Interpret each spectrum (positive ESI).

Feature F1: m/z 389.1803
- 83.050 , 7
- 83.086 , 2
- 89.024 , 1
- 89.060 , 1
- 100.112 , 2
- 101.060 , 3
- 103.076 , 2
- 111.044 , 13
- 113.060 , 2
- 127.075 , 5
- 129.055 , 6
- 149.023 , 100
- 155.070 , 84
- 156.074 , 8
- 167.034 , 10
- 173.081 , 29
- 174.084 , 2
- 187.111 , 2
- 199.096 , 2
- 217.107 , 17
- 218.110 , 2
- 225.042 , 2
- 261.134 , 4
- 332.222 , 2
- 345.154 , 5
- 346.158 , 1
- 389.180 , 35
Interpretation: Tentatively 1,4,7,14,17-pentaoxacyclotricosane-8,13,18,23-tetrone, O=C1CCCCC(=O)OCCOC(=O)CCCCC(=O)OCCOCCO1 (C18H28O9, [M+H]+). Elutes at 5.8 min.
Structure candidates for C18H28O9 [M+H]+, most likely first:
  1,4,7,14,17-pentaoxacyclotricosane-8,13,18,23-tetrone, O=C1CCCCC(=O)OCCOC(=O)CCCCC(=O)OCCOCCO1: 0.65
  none of these: 0.35
Peak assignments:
  83.050 C5H7O+
  111.044 C6H7O2+
  127.075 C7H11O2+
  129.055 C6H9O3+
  149.023 C8H5O3+
  167.034 C8H7O4+
  217.107 C10H17O5+ (loss of C8H12O4)
  261.134 C12H21O6+ (loss of C6H8O3)
  345.154 C16H25O8+ (loss of C2H4O)
  389.180 precursor

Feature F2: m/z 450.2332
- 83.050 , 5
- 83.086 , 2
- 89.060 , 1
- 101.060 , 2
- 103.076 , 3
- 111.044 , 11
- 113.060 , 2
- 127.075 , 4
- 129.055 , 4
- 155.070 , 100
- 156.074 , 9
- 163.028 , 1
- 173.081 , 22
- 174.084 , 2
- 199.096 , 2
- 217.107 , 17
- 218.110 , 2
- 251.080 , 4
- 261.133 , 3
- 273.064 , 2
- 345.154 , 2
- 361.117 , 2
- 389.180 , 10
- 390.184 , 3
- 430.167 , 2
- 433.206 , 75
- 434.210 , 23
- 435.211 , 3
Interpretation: Likely 1,4,7,14,17,20-hexaoxacyclohexacosane-8,13,21,26-tetrone, O=C1CCCCC(=O)OCCOCCOC(=O)CCCCC(=O)OCCOCCO1 (C20H32O10, [M+NH4]+). Class: Carboxylic acids and derivatives. Elutes at 5.8 min.
Structure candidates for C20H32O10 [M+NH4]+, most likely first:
  1,4,7,14,17,20-hexaoxacyclohexacosane-8,13,21,26-tetrone, O=C1CCCCC(=O)OCCOCCOC(=O)CCCCC(=O)OCCOCCO1: 0.74
  none of these: 0.26
Peak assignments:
  83.050 C5H7O+
  111.044 C6H7O2+
  217.107 C10H17O5+
  389.180 C18H29O9+ (loss of C2H7NO)
  433.206 C20H33O10+ (loss of NH3)

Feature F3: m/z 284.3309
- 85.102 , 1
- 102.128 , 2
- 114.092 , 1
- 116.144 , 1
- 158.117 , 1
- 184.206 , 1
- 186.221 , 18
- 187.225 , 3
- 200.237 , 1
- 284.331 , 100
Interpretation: Best ion formula, uncertain: C19H42N+. Elutes at 5.8 min.
Peak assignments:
  102.128 C6H16N+ (loss of C13H26)
  116.144 C7H18N+ (loss of C12H24)
  186.221 C12H28N+ (loss of C7H14)
  200.237 C13H30N+ (loss of C6H12)
  284.331 precursor

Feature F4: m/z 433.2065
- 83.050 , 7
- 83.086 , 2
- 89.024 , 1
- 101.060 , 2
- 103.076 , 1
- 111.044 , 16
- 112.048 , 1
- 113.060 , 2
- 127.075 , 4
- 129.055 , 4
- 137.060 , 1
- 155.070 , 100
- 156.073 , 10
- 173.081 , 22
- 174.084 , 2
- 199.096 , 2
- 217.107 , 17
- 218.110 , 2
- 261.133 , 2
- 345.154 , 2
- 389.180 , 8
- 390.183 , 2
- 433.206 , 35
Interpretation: Tentatively 1,4,7,14,17,20-hexaoxacyclohexacosane-8,13,21,26-tetrone, O=C1CCCCC(=O)OCCOCCOC(=O)CCCCC(=O)OCCOCCO1 (C20H32O10, [M+H]+). Class: Carboxylic acids and derivatives. Elutes at 5.8 min.
Structure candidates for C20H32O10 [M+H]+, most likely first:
  1,4,7,14,17,20-hexaoxacyclohexacosane-8,13,21,26-tetrone, O=C1CCCCC(=O)OCCOCCOC(=O)CCCCC(=O)OCCOCCO1: 0.67
  none of these: 0.33
Peak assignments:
  83.050 C5H7O+
  111.044 C6H7O2+
  127.075 C7H11O2+
  217.107 C10H17O5+
  389.180 C18H29O9+ (loss of C2H4O)
  433.206 precursor

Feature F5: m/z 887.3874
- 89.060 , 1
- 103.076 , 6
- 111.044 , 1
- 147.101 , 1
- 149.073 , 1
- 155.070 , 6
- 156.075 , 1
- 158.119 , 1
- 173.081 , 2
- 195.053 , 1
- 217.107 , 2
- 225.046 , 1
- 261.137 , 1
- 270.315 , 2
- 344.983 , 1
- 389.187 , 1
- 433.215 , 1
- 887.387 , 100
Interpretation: C40H64NaO20+; most likely C40H64O20 as [M+Na]+. No structure assigned. Another ion of the same compound would help confirm this. Elutes at 5.9 min.
Peak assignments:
  89.060 C4H9O2+
  103.076 C5H11O2+
  111.044 C6H7O2+
  147.101 C7H15O3+
  887.387 precursor

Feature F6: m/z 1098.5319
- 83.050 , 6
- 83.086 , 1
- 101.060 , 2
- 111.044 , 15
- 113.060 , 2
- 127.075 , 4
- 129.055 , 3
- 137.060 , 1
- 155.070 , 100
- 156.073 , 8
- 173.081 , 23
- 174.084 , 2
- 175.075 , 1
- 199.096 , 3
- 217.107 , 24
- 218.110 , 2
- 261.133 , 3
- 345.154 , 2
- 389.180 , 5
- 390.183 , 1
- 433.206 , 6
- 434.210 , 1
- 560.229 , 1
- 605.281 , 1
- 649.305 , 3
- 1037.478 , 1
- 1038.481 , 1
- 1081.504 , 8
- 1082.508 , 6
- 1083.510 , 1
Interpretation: C50H84NO25+; most likely C50H80O25 as [M+NH4]+. No structure assigned. Elutes at 5.9 min.
Peak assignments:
  83.050 C5H7O+
  111.044 C6H7O2+
  127.075 C7H11O2+
  217.107 C10H17O5+
  389.180 C18H29O9+
  1081.504 C50H81O25+ (loss of NH3)
  1082.508 C49H80NO25+ (loss of CH4)

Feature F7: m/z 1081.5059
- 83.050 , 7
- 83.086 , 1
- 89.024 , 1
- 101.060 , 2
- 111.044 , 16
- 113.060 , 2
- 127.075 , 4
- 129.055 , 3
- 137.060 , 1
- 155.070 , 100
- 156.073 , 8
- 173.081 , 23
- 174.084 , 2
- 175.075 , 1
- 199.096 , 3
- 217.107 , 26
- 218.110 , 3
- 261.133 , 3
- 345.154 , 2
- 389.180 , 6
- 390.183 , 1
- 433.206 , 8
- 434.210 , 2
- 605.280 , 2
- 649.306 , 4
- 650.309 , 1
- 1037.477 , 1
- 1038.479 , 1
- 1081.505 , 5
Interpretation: Best ion formula, uncertain: C50H81O25+. Elutes at 5.9 min.
Peak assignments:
  83.050 C5H7O+
  111.044 C6H7O2+
  127.075 C7H11O2+
  217.107 C10H17O5+
  389.180 C18H29O9+
  433.206 C20H33O10+
  1081.505 precursor

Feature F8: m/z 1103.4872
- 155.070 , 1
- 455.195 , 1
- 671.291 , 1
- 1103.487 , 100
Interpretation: Best ion formula, uncertain: C52H79O25+. A better scan would help confirm this. Elutes at 6.0 min.
Structure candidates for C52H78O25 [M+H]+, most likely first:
  COCC1OC(OC2C(COCc3ccccc3)OC(C)C(OC)C2OC)C(OC)C(OC)C1OC1OC(CO)C(OC2OC(CO)C(OC3OC4COC(c5ccccc5)OC4C(O)C3O)C(O)C2O)C(OC)C1OC: 0.11
  none of these: 0.89
Peak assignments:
  455.195 C22H31O10+
  671.291 C32H47O15+
  1103.487 precursor

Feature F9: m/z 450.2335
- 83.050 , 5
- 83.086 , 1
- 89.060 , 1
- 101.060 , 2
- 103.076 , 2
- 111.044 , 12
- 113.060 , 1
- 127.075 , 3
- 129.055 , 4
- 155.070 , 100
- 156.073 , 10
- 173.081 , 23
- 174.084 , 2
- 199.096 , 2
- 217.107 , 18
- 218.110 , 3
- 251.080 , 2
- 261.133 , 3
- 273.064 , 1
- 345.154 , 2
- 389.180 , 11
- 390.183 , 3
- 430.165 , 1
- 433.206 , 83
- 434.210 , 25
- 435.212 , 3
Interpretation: Likely 1,4,7,14,17,20-hexaoxacyclohexacosane-8,13,21,26-tetrone, O=C1CCCCC(=O)OCCOCCOC(=O)CCCCC(=O)OCCOCCO1 (C20H32O10, [M+NH4]+). Class: Carboxylic acids and derivatives. Elutes at 6.0 min.
Structure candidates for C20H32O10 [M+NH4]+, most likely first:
  1,4,7,14,17,20-hexaoxacyclohexacosane-8,13,21,26-tetrone, O=C1CCCCC(=O)OCCOCCOC(=O)CCCCC(=O)OCCOCCO1: 0.74
  none of these: 0.26
Peak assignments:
  83.050 C5H7O+
  111.044 C6H7O2+
  129.055 C6H9O3+
  217.107 C10H17O5+
  389.180 C18H29O9+ (loss of C2H7NO)
  433.206 C20H33O10+ (loss of NH3)

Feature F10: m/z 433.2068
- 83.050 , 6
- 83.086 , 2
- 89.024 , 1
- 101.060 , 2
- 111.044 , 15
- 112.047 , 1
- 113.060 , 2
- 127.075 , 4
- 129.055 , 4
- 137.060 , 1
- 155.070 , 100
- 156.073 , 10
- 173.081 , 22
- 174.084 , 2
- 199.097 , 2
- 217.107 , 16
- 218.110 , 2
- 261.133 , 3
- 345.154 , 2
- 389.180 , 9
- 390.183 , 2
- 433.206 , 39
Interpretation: Tentatively 1,4,7,14,17,20-hexaoxacyclohexacosane-8,13,21,26-tetrone, O=C1CCCCC(=O)OCCOCCOC(=O)CCCCC(=O)OCCOCCO1 (C20H32O10, [M+H]+). Class: Carboxylic acids and derivatives. Elutes at 6.0 min.
Structure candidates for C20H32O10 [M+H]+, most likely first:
  1,4,7,14,17,20-hexaoxacyclohexacosane-8,13,21,26-tetrone, O=C1CCCCC(=O)OCCOCCOC(=O)CCCCC(=O)OCCOCCO1: 0.67
  none of these: 0.33
Peak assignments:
  83.050 C5H7O+
  111.044 C6H7O2+
  127.075 C7H11O2+
  129.055 C6H9O3+
  217.107 C10H17O5+
  389.180 C18H29O9+ (loss of C2H4O)
  433.206 precursor

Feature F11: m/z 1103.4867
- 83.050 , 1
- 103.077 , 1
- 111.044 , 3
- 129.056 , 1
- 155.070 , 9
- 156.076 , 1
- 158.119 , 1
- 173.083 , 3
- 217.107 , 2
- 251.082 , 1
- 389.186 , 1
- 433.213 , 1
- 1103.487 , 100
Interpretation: Best ion formula, uncertain: C52H79O25+. A better scan would help confirm this. Elutes at 6.1 min.
Structure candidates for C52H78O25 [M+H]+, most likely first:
  COCC1OC(OC2C(COCc3ccccc3)OC(C)C(OC)C2OC)C(OC)C(OC)C1OC1OC(CO)C(OC2OC(CO)C(OC3OC4COC(c5ccccc5)OC4C(O)C3O)C(O)C2O)C(OC)C1OC: 0.11
  none of these: 0.89
Peak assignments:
  83.050 C5H7O+
  103.077 C5H11O2+
  111.044 C6H7O2+
  129.056 C6H9O3+
  217.107 C10H17O5+
  1103.487 precursor

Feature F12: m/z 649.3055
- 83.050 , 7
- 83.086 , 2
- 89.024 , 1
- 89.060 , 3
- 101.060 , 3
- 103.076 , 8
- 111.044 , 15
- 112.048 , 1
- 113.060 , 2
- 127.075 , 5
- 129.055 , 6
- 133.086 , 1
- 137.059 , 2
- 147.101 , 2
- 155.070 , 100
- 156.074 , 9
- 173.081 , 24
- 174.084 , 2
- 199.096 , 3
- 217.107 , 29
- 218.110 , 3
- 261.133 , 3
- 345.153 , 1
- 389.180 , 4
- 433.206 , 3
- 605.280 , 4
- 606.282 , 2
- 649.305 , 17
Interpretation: Best ion formula, uncertain: C30H49O15+. Elutes at 6.1 min.
Structure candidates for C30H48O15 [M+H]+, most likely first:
  O=C1CCCCC(=O)OCCOCCOC(=O)CCCCC(=O)OCCOCCOC(=O)CCCCC(=O)OCCOCCO1 (in silico): 0.22
  none of these: 0.78
Peak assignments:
  83.050 C5H7O+
  103.076 C5H11O2+
  111.044 C6H7O2+
  127.075 C7H11O2+
  129.055 C6H9O3+
  217.107 C10H17O5+
  389.180 C18H29O9+
  605.280 C28H45O14+ (loss of C2H4O)
  649.305 precursor

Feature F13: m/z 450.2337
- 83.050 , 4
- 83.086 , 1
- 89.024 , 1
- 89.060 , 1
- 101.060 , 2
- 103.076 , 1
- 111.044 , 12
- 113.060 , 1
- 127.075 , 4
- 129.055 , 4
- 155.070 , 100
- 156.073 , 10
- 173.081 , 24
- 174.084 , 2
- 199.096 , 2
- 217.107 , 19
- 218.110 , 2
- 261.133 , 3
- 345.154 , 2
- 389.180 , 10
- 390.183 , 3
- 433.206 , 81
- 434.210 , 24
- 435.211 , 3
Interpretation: Likely 1,4,7,14,17,20-hexaoxacyclohexacosane-8,13,21,26-tetrone, O=C1CCCCC(=O)OCCOCCOC(=O)CCCCC(=O)OCCOCCO1 (C20H32O10, [M+NH4]+). Class: Carboxylic acids and derivatives. Elutes at 6.1 min.
Structure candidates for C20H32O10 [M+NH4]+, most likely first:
  1,4,7,14,17,20-hexaoxacyclohexacosane-8,13,21,26-tetrone, O=C1CCCCC(=O)OCCOCCOC(=O)CCCCC(=O)OCCOCCO1: 0.74
  none of these: 0.26
Peak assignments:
  83.050 C5H7O+
  111.044 C6H7O2+
  129.055 C6H9O3+
  217.107 C10H17O5+
  389.180 C18H29O9+ (loss of C2H7NO)
  433.206 C20H33O10+ (loss of NH3)

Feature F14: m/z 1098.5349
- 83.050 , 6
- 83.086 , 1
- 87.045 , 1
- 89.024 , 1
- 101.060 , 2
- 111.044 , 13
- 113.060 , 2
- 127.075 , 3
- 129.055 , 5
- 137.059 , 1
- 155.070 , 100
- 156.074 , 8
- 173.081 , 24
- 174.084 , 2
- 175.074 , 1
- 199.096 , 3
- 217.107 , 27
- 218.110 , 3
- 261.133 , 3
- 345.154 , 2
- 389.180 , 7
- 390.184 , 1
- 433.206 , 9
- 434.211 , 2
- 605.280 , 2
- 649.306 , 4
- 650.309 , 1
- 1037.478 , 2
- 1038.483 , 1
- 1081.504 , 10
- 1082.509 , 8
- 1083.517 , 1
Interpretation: C50H84NO25+; most likely C50H80O25 as [M+NH4]+. No structure assigned. Elutes at 6.1 min.
Peak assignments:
  83.050 C5H7O+
  111.044 C6H7O2+
  129.055 C6H9O3+
  217.107 C10H17O5+
  389.180 C18H29O9+
  433.206 C20H33O10+
  1081.504 C50H81O25+ (loss of NH3)
  1082.509 C49H80NO25+ (loss of CH4)

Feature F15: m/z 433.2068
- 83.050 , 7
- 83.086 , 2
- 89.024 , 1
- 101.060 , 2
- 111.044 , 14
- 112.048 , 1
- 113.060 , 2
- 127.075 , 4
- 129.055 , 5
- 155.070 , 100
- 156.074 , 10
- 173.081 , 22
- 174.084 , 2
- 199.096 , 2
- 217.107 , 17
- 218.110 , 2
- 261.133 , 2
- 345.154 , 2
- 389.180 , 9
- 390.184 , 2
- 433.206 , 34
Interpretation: Tentatively 1,4,7,14,17,20-hexaoxacyclohexacosane-8,13,21,26-tetrone, O=C1CCCCC(=O)OCCOCCOC(=O)CCCCC(=O)OCCOCCO1 (C20H32O10, [M+H]+). Class: Carboxylic acids and derivatives. Elutes at 6.1 min.
Structure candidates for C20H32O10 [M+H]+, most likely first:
  1,4,7,14,17,20-hexaoxacyclohexacosane-8,13,21,26-tetrone, O=C1CCCCC(=O)OCCOCCOC(=O)CCCCC(=O)OCCOCCO1: 0.67
  none of these: 0.33
Peak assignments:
  83.050 C5H7O+
  111.044 C6H7O2+
  127.075 C7H11O2+
  129.055 C6H9O3+
  217.107 C10H17O5+
  389.180 C18H29O9+ (loss of C2H4O)
  433.206 precursor

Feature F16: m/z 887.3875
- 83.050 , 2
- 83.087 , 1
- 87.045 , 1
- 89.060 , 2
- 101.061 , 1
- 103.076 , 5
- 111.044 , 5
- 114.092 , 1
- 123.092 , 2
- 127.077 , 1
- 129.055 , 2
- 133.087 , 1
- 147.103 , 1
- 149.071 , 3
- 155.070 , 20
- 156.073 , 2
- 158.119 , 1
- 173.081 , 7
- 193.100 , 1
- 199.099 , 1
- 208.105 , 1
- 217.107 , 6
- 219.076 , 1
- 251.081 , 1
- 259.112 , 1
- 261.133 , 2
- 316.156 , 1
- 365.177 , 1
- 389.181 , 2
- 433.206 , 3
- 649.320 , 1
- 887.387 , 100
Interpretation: C40H64NaO20+; most likely C40H64O20 as [M+Na]+. No structure assigned. Another ion of the same compound would help confirm this. Elutes at 6.1 min.
Peak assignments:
  83.050 C5H7O+
  89.060 C4H9O2+
  101.061 C5H9O2+
  103.076 C5H11O2+
  111.044 C6H7O2+
  127.077 C7H11O2+
  129.055 C6H9O3+
  133.087 C6H13O3+
  147.103 C7H15O3+
  887.387 precursor

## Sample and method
Sample origin: Homo sapiens
MS platform: Q Exactive
Study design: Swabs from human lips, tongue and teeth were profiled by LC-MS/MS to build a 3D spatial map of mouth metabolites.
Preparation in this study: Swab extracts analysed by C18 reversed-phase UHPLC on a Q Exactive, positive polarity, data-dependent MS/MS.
Method: C18 RP-UHPLC, Q Exactive, positive mode
Material: mouth swab
Title: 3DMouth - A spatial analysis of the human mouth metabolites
Tags: Human, Swab, Mouth, Teeth
